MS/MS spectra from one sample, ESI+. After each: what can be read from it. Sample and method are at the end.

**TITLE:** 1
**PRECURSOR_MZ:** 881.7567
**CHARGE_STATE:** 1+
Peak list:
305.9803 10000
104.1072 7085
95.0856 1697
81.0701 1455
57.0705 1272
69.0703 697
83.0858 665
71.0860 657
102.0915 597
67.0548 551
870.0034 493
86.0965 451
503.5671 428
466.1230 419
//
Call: The ion is C55H102NaO6+. This scan alone may not settle the call. Some main peaks are unassigned, so the spectrum may be mixed. Retention 9.5 min.

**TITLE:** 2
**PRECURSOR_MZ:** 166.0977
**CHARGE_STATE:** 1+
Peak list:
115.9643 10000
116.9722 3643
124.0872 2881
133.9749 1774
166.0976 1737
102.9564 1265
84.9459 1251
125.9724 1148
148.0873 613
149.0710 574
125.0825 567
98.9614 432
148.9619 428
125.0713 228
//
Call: Ion formula probably C8H12N3O+. The call may need more than this one scan. Some main peaks are unassigned, so the spectrum may be mixed. Retention 9.6 min.

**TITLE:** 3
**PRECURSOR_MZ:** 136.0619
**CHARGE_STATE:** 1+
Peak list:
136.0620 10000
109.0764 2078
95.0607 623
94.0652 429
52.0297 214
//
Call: Ion formula probably C5H6N5+. This scan alone may not settle the call. Retention 9.5 min.

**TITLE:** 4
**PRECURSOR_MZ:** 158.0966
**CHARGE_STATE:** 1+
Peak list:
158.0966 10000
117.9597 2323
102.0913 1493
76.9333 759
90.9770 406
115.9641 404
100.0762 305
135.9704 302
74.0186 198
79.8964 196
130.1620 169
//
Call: Likely inorganic or metal-containing ion. This scan alone may not settle the call. Estimated probability 0.78. Retention 9.3 min.

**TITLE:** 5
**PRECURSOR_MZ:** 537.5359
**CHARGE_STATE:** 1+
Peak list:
282.2787 10000 "C18H36NO+"
281.2940 2791
299.3058 2499 "C18H39N2O+"
282.3080 641
430.2121 368
468.2689 344
287.0564 322
64.9496 305
329.8775 298
//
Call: Likely N-[2-(hexadecanoylamino)ethyl]hexadecanamide, CCCCCCCCCCCCCCCC(=O)NCCNC(=O)CCCCCCCCCCCCCCC or a close isomer (C34H68N2O2, [M+H]+). Class: Fatty Acyls. Estimated probability 0.72. Retention 9.4 min.
Chance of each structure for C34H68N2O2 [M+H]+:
- N-[2-(hexadecanoylamino)ethyl]hexadecanamide, CCCCCCCCCCCCCCCC(=O)NCCNC(=O)CCCCCCCCCCCCCCC 72%
- 2-hexyl-N-[2-(2-hexyldecanoylamino)ethyl]decanamide, CCCCCCCCC(CCCCCC)C(=O)NCCNC(=O)C(CCCCCC)CCCCCCCC 4%
- none of these 24%

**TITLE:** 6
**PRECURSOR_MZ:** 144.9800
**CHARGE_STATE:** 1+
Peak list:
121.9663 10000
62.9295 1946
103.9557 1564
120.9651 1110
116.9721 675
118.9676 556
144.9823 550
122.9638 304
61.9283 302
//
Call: Likely inorganic or metal-containing ion. Estimated probability 0.80. Retention 9.6 min.

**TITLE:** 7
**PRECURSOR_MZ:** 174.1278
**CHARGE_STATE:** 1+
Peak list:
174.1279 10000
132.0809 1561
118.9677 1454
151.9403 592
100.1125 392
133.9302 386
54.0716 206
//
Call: The ion is C12H16N+. This scan alone may not settle the call. Retention 9.4 min.

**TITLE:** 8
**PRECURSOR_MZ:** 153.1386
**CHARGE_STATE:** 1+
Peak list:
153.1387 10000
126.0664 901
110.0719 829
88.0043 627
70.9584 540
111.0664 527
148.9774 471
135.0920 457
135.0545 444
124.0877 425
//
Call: Ion formula probably C9H17N2+. Retention 9.5 min.

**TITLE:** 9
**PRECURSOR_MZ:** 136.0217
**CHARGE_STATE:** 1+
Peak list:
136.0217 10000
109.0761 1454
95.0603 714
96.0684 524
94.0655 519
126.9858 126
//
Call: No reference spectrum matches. Formula: undetermined. Retention 9.3 min.

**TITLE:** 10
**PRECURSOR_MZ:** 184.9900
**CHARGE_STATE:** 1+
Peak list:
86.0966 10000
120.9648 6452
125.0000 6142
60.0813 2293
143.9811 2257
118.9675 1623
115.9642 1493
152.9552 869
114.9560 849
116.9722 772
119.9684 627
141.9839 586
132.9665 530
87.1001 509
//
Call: Likely inorganic or metal-containing ion. Estimated probability 0.80. Retention 9.3 min.

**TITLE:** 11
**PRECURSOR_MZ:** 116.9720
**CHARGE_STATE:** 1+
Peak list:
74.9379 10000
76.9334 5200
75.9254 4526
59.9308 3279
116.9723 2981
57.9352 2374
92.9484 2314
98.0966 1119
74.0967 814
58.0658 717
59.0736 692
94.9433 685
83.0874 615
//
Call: Likely inorganic or metal-containing ion. Estimated probability 0.80. Retention 9.5 min.

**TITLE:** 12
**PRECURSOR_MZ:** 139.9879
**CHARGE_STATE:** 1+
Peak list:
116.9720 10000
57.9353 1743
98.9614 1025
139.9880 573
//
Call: Likely inorganic or metal-containing ion. Estimated probability 0.80. Retention 9.5 min.

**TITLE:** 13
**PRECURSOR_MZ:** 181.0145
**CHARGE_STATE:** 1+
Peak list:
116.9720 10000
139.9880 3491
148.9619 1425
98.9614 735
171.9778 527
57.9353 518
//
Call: Likely inorganic or metal-containing ion. Estimated probability 0.80. Retention 9.3 min.

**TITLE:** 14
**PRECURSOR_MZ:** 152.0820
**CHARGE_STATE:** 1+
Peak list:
152.0817 10000 "C7H10N3O+ precursor"
88.0043 4458
110.0714 3682 "C5H8N3+ (C2H2O lost)"
89.0022 2069
124.0872 1965 "C6H10N3+ (CO lost)"
111.0667 1907
134.0718 1727 "C7H8N3+ (H2O lost)"
109.0762 1660 "C6H9N2+ (HNCO lost)"
135.0550 951 "C7H7N2O+ (NH3 lost)"
100.0144 859
83.0607 800 "C4H7N2+ (C3H3NO lost)"
97.0099 643
111.0912 634
110.0603 586 "C6H8NO+ (CH2N2 lost)"
//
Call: Ion formula probably C7H10N3O+. Estimated probability 0.75. Retention 9.4 min.
Chance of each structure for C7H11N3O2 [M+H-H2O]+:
- 1-Methyl-L-histidine, Cn1cnc(CC(N)C(=O)O)c1 21%
- 3-amino-4-(1H-imidazol-5-yl)butanoic acid, NC(CC(=O)O)Cc1cnc[nH]1 6%
- none of these 73%

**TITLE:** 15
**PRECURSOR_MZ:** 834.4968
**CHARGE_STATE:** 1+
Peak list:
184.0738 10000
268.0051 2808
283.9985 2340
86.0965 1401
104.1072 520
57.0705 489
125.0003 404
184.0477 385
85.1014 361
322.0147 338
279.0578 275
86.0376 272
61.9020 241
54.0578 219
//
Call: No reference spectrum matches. Formula: undetermined. Small ions: 104.1072 C5H14NO+, 86.0965 C5H12N+. Retention 9.6 min.

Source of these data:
Organism: Mus musculus
Mass spectrometer: Q Exactive
Study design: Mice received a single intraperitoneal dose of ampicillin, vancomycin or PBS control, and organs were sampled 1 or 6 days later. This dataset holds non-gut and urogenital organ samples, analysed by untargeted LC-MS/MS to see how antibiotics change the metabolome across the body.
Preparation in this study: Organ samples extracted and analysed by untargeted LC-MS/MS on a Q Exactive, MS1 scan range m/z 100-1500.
Sex: female
Material: heart
Dataset: ABX 3D Mouse Plates 22-28
